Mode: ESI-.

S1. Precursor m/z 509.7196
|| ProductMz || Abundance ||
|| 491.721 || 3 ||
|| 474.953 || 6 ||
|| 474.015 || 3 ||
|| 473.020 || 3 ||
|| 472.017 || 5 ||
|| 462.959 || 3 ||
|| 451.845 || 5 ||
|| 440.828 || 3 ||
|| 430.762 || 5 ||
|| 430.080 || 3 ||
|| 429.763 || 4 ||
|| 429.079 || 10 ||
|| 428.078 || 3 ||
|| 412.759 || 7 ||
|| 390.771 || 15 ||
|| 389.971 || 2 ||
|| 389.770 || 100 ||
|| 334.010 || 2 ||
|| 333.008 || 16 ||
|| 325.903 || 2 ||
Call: Reads as inorganic or metal-containing ion. Energy setting: 35.

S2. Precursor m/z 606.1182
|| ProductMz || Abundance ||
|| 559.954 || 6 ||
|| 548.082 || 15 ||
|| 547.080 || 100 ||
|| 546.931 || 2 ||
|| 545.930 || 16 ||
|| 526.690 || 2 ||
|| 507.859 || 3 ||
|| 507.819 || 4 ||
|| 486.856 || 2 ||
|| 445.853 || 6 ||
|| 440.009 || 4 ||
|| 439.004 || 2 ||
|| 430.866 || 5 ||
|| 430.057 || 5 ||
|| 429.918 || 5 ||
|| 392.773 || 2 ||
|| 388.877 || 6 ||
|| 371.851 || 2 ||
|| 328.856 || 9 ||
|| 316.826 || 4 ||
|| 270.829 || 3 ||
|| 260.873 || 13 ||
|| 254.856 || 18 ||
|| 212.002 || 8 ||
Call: Reads as inorganic or metal-containing ion. Energy setting: 35.

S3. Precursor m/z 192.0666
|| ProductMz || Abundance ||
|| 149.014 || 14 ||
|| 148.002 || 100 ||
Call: Likely formula C10H11NO3 ([M-H]-, ion C10H10NO3-). Some main peaks are unassigned, so the spectrum may be mixed. Energy setting: 35.
